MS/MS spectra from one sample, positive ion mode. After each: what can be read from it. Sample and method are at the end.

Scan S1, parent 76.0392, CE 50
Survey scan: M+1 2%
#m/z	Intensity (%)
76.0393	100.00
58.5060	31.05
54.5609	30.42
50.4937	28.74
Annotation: Best ion formula, uncertain: C2H6NO2+. A better scan would help confirm this. Eluted at 1179 s.

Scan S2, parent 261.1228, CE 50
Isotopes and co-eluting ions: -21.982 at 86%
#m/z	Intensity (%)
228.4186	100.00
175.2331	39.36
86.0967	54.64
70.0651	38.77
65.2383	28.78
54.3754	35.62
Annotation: Ion C14H17N2O3+, likely [M+H]+ of C14H16N2O3; structure open. Much of the strong signal is not assigned to this ion. Eluted at 1177 s.

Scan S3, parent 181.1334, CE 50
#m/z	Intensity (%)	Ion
172.9337	31.13
164.0626	34.30
70.0652	100.00	C4H8N+
65.8877	30.98
Annotation: Ion C10H17N2O+, likely [M+H]+ of C10H16N2O; structure open. The spectrum may be mixed. Eluted at 1180 s.

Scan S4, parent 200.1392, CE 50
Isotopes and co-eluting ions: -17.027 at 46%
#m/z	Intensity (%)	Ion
183.1122	59.18	C9H15N2O2+
110.0957	56.10	C7H12N+
99.0555	100.00	C4H7N2O+
45.9942	48.27
Annotation: Ion C9H18N3O2+, likely [M+H]+ of C9H17N3O2; structure open. Eluted at 1179 s.

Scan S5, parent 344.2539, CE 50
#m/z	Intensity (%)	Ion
222.8821	55.22
151.0027	56.20
140.1579	56.93
104.1172	56.40	C4H14N3+
86.0967	100.00	C5H12N+
Annotation: Best ion formula, uncertain: C17H34N3O4+. A better scan would help confirm this. Eluted at 1179 s.
Chance of each structure for C17H33N3O4 [M+H]+: 7% Ile-Ile-Val, CCC(C)C(N)C(=O)NC(C(=O)NC(C(=O)O)C(C)C)C(C)CC; 3% Ile-Leu-Val, CCC(C)C(N)C(=O)NC(CC(C)C)C(=O)NC(C(=O)O)C(C)C; 3% Leu-Ile-Val, CCC(C)C(NC(=O)C(N)CC(C)C)C(=O)NC(C(=O)O)C(C)C; 87% not listed

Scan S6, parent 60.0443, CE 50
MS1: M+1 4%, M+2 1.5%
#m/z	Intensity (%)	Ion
60.0443	100.00	precursor
43.0178	50.29	C2H3O+
42.0337	3.66	C2H4N+
Annotation: Composition C2H6NO+; not identified further. Eluted at 1177 s.

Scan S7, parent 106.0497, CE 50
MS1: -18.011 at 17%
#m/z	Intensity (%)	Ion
88.0390	8.48	C3H6NO2+
60.0444	100.00	C2H6NO+
48.0219	7.79
46.5008	7.51
Annotation: Ion C3H8NO3+, likely [M+H]+ of C3H7NO3; structure open. Eluted at 1177 s.
Chance of each structure for C3H7NO3 [M+H]+: 42% SERINE, NC(CO)C(=O)O; 3% N,2-dihydroxy-N-methylacetamide, CN(O)C(=O)CO (in silico); 55% not listed

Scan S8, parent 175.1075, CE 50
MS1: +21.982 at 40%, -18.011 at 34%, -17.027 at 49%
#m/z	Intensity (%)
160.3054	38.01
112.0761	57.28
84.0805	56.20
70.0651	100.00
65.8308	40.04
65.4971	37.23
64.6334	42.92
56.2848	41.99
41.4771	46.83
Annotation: Composition C7H15N2O3+; not identified further. Much of the strong signal is not assigned to this ion. Eluted at 1179 s.

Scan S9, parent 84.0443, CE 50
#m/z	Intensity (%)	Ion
84.0444	100.00	precursor
56.0494	97.06	C3H6N+
55.0542	16.28
Annotation: Ion C4H6NO+, likely [M+H]+ of C4H5NO; structure open. The spectrum may be mixed. Eluted at 1180 s.

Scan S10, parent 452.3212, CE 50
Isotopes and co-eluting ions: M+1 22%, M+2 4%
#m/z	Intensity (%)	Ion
379.9260	24.07
332.3058	22.35
235.9126	23.38
155.0703	81.10	C8H11O3+
141.8626	21.66
130.9218	22.53
89.0597	100.00	C4H9O2+
57.0701	29.74	C4H9+
Annotation: [M+NH4]+ of C22H42O8; a weak lead is Bis[2-(2-butoxyethoxy)ethyl] hexandioate, CCCCOCCOCCOC(=O)CCCCC(=O)OCCOCCOCCCC or something close to it. Eluted at 1177 s.
Chance of each structure for C22H42O8 [M+NH4]+: 28% Bis[2-(2-butoxyethoxy)ethyl] hexandioate, CCCCOCCOCCOC(=O)CCCCC(=O)OCCOCCOCCCC; 4% CCCCCCCCCCCC(=O)OCC(O)C1OCC(OCCO)C1OCCO; 68% not listed

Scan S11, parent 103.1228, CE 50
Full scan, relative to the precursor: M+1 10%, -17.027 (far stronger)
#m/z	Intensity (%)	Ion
98.9143	10.03
93.0709	10.36
86.0964	100.00	C5H12N+
77.0386	15.08
Annotation: Ion C5H15N2+, likely [M+H]+ of C5H14N2; structure open. Eluted at 1178 s.
Chance of each structure for C5H14N2 [M+H]+: 13% Cadaverine, NCCCCCN; 10% Dimethylaminopropylamine, CN(C)CCCN; 6% N-Isopropylethylenediamine, CC(C)NCCN; 4% N'-methyl-N'-propan-2-ylmethanediamine, CC(C)N(C)CN; 67% not listed

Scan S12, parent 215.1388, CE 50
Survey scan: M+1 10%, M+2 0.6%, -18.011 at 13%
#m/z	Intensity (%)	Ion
70.0650	100.00	C4H8N+
Annotation: Likely H-Pro-Val-OH, CC(C)C(NC(=O)C1CCCN1)C(=O)O or a close isomer (C10H18N2O3, [M+H]+). Eluted at 1178 s.
Chance of each structure for C10H18N2O3 [M+H]+: 78% H-Pro-Val-OH, CC(C)C(NC(=O)C1CCCN1)C(=O)O; 22% not listed

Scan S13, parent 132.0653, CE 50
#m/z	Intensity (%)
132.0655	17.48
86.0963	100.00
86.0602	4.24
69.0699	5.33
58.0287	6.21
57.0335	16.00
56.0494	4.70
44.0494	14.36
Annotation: Composition C5H10NO3+; not identified further. Much of the strong signal is not assigned to this ion. The spectrum may be mixed. Eluted at 1178 s.

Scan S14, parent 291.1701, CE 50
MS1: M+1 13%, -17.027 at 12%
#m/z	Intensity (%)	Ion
228.4195	37.06
135.6969	9.75
98.0964	100.00	C6H12N+
82.8697	10.55
73.1202	9.64
54.9720	9.81
54.7779	9.78
Annotation: Tentatively ethyl piperidinoacetylaminobenzoate, CCOC(=O)c1ccc(NC(=O)CN2CCCCC2)cc1 (C16H22N2O3, [M+H]+). Eluted at 1178 s.
Chance of each structure for C16H22N2O3 [M+H]+: 51% ethyl piperidinoacetylaminobenzoate, CCOC(=O)c1ccc(NC(=O)CN2CCCCC2)cc1; 49% not listed

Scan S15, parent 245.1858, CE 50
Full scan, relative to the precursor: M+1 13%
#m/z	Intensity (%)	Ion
181.0965	5.52
125.0720	5.23
120.0806	4.66	C8H10N+
86.0963	100.00	C5H12N+
70.0651	13.68	C4H8N+
69.0701	4.47	C5H9+
Annotation: [M+H]+ of C12H24N2O3; a weak lead is H-Leu-Ile-OH, CCC(C)C(NC(=O)C(N)CC(C)C)C(=O)O or something close to it. Likely class: Carboxylic acids and derivatives. Eluted at 1177 s.

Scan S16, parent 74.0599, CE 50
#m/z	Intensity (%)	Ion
74.0600	100.00	precursor
61.2384	6.96
57.0700	16.16
57.0333	37.90	C3H5O+
56.0494	79.85	C3H6N+
46.5341	7.93
46.0651	24.24	C2H8N+
44.9845	7.87
Annotation: Ion C3H8NO+, likely [M+H]+ of C3H7NO; structure open. Eluted at 1178 s.
Chance of each structure for C3H7NO [M+H]+: 39% Aminoacetone, CC(=O)CN; 9% Propanamide, CCC(N)=O; 3% 2-aminoprop-2-en-1-ol, C=C(N)CO; 49% not listed

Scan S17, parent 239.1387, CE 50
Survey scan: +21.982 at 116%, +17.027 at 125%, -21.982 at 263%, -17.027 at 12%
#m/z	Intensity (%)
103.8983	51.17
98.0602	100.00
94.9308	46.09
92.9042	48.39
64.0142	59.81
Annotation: Best ion formula, uncertain: C12H19N2O3+. Eluted at 1177 s.

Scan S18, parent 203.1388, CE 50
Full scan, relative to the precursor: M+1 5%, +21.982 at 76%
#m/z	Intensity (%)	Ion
171.5175	36.84
131.4848	37.70
112.0527	39.62
86.0963	100.00	C5H12N+
Annotation: Ion C9H19N2O3+, likely [M+H]+ of C9H18N2O3; structure open. Likely class: Carboxylic acids and derivatives. A better scan would help confirm this. Eluted at 1179 s.
Chance of each structure for C9H18N2O3 [M+H]+: 48% Ala-Leu, CC(C)CC(NC(=O)C(C)N)C(=O)O; 9% Ala-Ile, CCC(C)C(NC(=O)C(C)N)C(=O)O; 43% not listed

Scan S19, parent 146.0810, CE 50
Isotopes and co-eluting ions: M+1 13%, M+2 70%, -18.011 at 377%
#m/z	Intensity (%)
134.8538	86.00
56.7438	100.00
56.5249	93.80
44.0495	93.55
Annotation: Composition C6H12NO3+; not identified further. A better scan would help confirm this. Much of the strong signal is not assigned to this ion. Eluted at 1181 s.

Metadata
Source: Escherichia coli
Mass spectrometer: Thermo Orbitrap Exploris 240
Time: 2 h
Material: culture supernatant
Strain: clinical isolate
Treatment: untreated growth control
Sample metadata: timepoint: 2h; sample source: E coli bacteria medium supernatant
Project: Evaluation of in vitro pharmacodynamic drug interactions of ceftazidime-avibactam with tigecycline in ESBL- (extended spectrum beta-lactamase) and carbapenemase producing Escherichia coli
